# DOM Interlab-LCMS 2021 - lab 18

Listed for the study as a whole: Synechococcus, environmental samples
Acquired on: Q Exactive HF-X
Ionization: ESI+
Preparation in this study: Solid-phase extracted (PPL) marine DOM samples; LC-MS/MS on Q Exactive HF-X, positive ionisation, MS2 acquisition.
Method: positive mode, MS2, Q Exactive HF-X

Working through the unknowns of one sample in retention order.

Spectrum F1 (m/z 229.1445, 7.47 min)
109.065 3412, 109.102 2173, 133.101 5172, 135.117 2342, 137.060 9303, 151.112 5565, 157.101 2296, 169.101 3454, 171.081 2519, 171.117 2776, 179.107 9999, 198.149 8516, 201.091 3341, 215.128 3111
C12H21O4+; most likely C12H20O4 as [M+H]+. No structure assigned.

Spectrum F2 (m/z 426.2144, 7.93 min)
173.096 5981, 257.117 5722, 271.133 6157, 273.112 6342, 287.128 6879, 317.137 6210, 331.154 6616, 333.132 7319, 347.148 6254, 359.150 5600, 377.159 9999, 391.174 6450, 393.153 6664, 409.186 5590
Ion formula probably C21H32NO8+. Confidence 0.61.
Assigned peaks: 409.186 = C21H29O8+ (loss of NH3); 391.174 = C21H27O7+ (loss of H2O + NH3); 377.159 = C20H25O7+ (loss of CH7NO); 359.150 = C20H23O6+ (loss of CH9NO2); 347.148 = C19H23O6+ (loss of C2H9NO2); 331.154 = C19H23O5+ (loss of C2H9NO3); 317.137 = C18H21O5+; 173.096 = C12H13O+

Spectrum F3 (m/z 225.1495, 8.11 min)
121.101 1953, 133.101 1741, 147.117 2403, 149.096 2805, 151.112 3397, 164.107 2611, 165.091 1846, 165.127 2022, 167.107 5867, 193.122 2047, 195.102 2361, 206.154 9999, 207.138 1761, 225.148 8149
C13H21O3+; most likely C13H20O3 as [M+H]+. No structure assigned. Confidence 0.94.
Assigned peaks: 225.148 = C13H21O3+ (precursor); 207.138 = C13H19O2+ (loss of H2O); 195.102 = C11H15O3+ (loss of C2H6); 193.122 = C12H17O2+ (loss of CH4O); 167.107 = C10H15O2+ (loss of C3H6O); 165.127 = C11H17O+ (loss of C2H4O2); 165.091 = C10H13O2+ (loss of C3H8O); 151.112 = C10H15O+ (loss of C3H6O2); 149.096 = C10H13O+ (loss of C3H8O2); 147.117 = C11H15+ (loss of C2H6O3); 133.101 = C10H13+ (loss of C3H8O3); 121.101 = C9H13+
